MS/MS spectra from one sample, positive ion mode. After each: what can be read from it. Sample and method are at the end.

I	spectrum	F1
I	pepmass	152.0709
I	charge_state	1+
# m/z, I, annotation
79.055, 29.4, C6H7+ loss of C2H3NO2
93.071, 30.7, C7H9+ loss of CHNO2
107.086, 29.0, 
108.045, 88.9, C6H6NO+ loss of C2H4O
111.081, 32.9, 
125.072, 100.0, 
126.056, 36.7, C6H8NO2+ loss of C2H2
135.056, 31.1, 
135.092, 36.9, 
152.071, 94.9, precursor
ID: Composition C8H10NO2+; not identified further. tR 5.3 min.

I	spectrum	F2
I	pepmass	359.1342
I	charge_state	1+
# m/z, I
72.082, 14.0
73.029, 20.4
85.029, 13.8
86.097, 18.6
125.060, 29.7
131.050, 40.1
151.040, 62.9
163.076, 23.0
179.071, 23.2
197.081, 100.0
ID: Mass differences fit C6H10O5 to 197.081, C6H12O6 to 179.071. By mass alone: 125.060 C7H9O2+, 86.097 C5H12N+, 85.029 C4H5O2+. Often a marker: 86.097 (leucine or isoleucine immonium); isomers are possible. tR 5.3 min.

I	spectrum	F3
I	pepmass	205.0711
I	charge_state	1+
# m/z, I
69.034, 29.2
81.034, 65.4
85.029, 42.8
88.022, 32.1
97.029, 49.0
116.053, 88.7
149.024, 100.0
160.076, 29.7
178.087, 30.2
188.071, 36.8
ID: Composition C8H13O6+; not identified further. tR 5.3 min.

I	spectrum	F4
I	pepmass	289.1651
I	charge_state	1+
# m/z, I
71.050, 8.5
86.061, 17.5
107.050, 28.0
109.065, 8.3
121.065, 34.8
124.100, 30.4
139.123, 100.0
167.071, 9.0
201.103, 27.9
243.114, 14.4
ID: By mass alone: 139.123 C8H15N2+, 109.065 C7H9O+, 86.061 C4H8NO+, 71.050 C4H7O+. tR 5.3 min.

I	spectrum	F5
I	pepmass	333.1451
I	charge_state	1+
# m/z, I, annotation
121.065, 100.0, C8H9O+
122.069, 9.8, 
228.102, 22.6, C14H14NO2+ loss of C3H7NO3
230.118, 12.5, C14H16NO2+ loss of C3H5NO3
256.097, 27.5, C15H14NO3+ loss of C2H7NO2
273.124, 31.1, C15H17N2O3+ loss of C2H4O2
280.098, 10.2, C17H14NO3+ loss of 2 H2O + NH3
298.108, 32.0, 
299.112, 8.8, 
333.146, 15.3, precursor
ID: Best ion formula, uncertain: C17H21N2O5+. tR 5.3 min.

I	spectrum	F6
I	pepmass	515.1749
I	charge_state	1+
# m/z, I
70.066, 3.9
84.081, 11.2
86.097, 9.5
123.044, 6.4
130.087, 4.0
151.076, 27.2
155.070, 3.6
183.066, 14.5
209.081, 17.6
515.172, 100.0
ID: By mass alone: 130.087 C6H12NO2+, 123.044 C7H7O2+, 86.097 C5H12N+, 84.081 C5H10N+, 70.066 C4H8N+. Often a marker: 86.097 (leucine or isoleucine immonium), 84.081 (lysine or pipecolate immonium); isomers are possible. tR 5.3 min.

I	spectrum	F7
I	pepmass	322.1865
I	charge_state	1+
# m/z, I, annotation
70.066, 17.1, C4H8N+
85.029, 9.5, C4H5O2+
107.050, 8.4, C7H7O+
107.086, 75.1, C8H11+
144.081, 100.0, C10H10N+ loss of C4H18O7
157.076, 29.1, 
185.108, 8.2, 
216.090, 43.1, 
281.101, 9.8, 
305.150, 27.4, 
ID: Best ion formula, uncertain: C14H28NO7+. tR 5.3 min.

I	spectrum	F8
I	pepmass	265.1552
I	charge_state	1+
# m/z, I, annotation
72.082, 37.1, C4H10N+ loss of C10H11NO3
105.071, 7.9, C8H9+ loss of C6H12N2O3
145.029, 35.8, C9H5O2+ loss of C5H16N2O
177.055, 100.0, C10H9O3+ loss of C4H12N2
178.059, 15.7, 
224.092, 8.1, 
248.092, 91.6, 
248.130, 9.8, C14H18NO3+ loss of NH3
249.096, 18.8, 
265.155, 34.9, precursor
ID: [M+H]+ of C14H20N2O3; probably Feruloylputrescine, COc1cc(C=CC(=O)NCCCCN)ccc1O or a near isomer. Likely class: Cinnamic acids and derivatives. tR 5.3 min.
Chance of each structure for C14H20N2O3 [M+H]+: Feruloylputrescine, COc1cc(C=CC(=O)NCCCCN)ccc1O (0.19); not listed (0.81)

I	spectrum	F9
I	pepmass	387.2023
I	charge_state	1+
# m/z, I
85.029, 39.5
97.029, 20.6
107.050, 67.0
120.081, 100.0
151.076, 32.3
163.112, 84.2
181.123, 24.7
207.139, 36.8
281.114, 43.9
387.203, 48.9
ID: Mass differences fit C6H12O6 to 207.139. By mass alone: 163.112 C11H15O+, 120.081 C8H10N+, 107.050 C7H7O+, 97.029 C5H5O2+, 85.029 C4H5O2+. Often a marker: 120.081 (phenylalanine immonium); isomers are possible. tR 5.3 min.

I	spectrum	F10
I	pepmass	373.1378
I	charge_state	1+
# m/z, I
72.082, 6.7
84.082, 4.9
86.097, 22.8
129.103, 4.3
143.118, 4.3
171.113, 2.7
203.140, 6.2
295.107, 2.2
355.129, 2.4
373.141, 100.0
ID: Mass differences fit H2O to 355.129. By mass alone: 143.118 C7H15N2O+, 129.103 C6H13N2O+, 86.097 C5H12N+, 84.082 C5H10N+, 72.082 C4H10N+. Often a marker: 86.097 (leucine or isoleucine immonium), 84.082 (lysine or pipecolate immonium); isomers are possible. Tentative formulas, best first: C12H26N2O9P+, score 0.39; C17H22N2NaO6+, score 0.16. tR 5.3 min.

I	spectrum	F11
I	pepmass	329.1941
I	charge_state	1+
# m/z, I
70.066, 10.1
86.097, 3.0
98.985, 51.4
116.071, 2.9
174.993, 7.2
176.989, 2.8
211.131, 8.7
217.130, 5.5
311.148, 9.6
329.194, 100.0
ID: By mass alone: 116.071 C5H10NO2+, 86.097 C5H12N+, 70.066 C4H8N+. Often a marker: 70.066 (proline immonium); isomers are possible. tR 5.4 min.

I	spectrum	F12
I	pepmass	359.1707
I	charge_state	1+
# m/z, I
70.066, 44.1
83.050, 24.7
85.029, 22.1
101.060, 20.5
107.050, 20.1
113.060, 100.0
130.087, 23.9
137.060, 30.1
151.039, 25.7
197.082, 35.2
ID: By mass alone: 151.039 C8H7O3+, 130.087 C6H12NO2+, 113.060 C6H9O2+, 107.050 C7H7O+, 101.060 C5H9O2+, 85.029 C4H5O2+, 83.050 C5H7O+. tR 5.4 min.

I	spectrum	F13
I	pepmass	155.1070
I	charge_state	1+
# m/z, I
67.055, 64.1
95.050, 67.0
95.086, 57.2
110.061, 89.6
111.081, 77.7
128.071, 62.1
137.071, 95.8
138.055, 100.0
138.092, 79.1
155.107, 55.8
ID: Mass differences fit C2H4O2 to 95.086. By mass alone: 111.081 C7H11O+, 110.061 C6H8NO+, 95.086 C7H11+, 95.050 C6H7O+. tR 5.4 min.

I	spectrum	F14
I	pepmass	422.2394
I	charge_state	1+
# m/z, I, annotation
70.066, 61.3, 
86.097, 26.1, 
99.045, 35.3, C5H7O2+
107.050, 34.8, C7H7O+
123.044, 18.6, C7H7O2+
137.060, 29.3, C8H9O2+
149.097, 21.9, C10H13O+
207.137, 21.5, 
213.123, 34.4, 
225.149, 100.0, C13H21O3+ loss of C6H15NO6
ID: Best ion formula, uncertain: C19H36NO9+. tR 5.4 min.

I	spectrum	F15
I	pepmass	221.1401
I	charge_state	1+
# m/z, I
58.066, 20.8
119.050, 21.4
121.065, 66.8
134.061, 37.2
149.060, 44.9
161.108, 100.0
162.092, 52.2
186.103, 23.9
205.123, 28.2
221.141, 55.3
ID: Mass differences fit H2O + NH3 to 186.103. Tentative formulas, best first: C11H17N4O+, score 0.94. Under C11H17N4O+: fragment formulas: 186.103 C11H12N3+, 162.092 C10H12NO+, 161.108 C10H13N2+, 134.061 C8H8NO+, 121.065 C8H9O+, 119.050 C8H7O+, 58.066 C3H8N+. tR 5.4 min.

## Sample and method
Organism: Cyrtopodium glutiniferum
Acquired on: Q Exactive Plus
Preparation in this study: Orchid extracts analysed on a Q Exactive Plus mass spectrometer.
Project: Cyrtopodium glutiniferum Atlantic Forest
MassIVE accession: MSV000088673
